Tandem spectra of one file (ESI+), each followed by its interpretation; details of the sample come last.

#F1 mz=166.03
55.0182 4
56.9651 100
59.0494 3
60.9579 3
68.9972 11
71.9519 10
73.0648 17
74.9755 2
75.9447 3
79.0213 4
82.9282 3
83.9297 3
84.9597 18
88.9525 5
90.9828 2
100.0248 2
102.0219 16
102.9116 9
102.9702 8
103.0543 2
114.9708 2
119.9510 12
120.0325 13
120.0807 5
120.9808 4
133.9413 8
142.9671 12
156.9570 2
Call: Reads as calcium adduct ion (CaC7H10O2+). RT 34.8 min.

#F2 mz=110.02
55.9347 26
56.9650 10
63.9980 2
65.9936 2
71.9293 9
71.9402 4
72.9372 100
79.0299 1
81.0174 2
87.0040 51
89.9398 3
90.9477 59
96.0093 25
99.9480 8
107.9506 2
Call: Reads as inorganic or metal-containing ion. RT 34.9 min.

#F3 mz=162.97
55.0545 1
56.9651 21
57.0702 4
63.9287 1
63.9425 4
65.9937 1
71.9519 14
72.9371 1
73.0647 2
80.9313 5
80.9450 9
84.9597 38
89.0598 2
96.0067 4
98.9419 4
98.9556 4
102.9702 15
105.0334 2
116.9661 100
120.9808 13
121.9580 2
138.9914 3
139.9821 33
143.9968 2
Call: Reads as inorganic or metal-containing ion. RT 34.8 min.

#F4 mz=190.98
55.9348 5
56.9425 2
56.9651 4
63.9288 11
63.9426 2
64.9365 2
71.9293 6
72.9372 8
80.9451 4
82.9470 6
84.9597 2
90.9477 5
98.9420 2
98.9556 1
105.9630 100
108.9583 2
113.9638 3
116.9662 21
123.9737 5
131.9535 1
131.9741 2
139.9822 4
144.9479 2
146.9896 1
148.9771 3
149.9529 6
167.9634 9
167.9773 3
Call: Reads as inorganic or metal-containing ion. RT 34.8 min.

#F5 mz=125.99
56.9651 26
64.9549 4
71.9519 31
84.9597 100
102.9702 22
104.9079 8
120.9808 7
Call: Reads as inorganic or metal-containing ion. This scan alone may not settle the call. RT 34.9 min.

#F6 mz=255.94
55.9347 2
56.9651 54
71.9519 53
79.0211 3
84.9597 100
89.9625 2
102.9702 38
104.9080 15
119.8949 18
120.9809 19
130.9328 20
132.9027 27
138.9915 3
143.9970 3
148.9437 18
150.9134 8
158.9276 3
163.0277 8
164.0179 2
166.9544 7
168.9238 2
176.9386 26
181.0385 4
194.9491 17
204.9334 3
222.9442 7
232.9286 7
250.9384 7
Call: Reads as inorganic or metal-containing ion. RT 34.8 min.

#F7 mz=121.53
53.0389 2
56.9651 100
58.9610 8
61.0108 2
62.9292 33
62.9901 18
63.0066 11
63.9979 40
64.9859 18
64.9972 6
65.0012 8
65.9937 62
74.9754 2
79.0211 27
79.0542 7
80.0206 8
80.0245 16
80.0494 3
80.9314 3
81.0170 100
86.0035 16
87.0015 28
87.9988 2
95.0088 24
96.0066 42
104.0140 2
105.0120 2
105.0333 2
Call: No confident formula. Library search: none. RT 34.8 min.

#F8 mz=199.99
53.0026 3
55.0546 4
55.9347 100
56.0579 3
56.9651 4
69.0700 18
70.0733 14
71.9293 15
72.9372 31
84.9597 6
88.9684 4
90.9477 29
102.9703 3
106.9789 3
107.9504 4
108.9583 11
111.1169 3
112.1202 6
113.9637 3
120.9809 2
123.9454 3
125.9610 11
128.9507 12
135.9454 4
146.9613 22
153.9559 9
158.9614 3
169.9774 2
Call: Reads as inorganic or metal-containing ion. RT 34.8 min.

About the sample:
Acquired on: Q Exactive
Study design: Reference metabolite standards were measured by pHILIC and HILIC LC-MS and MS/MS for metabolite identification. Standards were split into three mixtures to limit solubility, co-elution and isomer problems.
Method: MS/MS fragmentation, positive mode
Material: metabolite standard mixture 3 (sugars, organic acids, phosphates, nucleotides)
Run type: standard
Data set: Glasgow Polyomics Metabolite Standards (mainly amino acid, sugar, nucleotide, and TCA cycle metabolism) measured with pHILIC and HILIC gradients
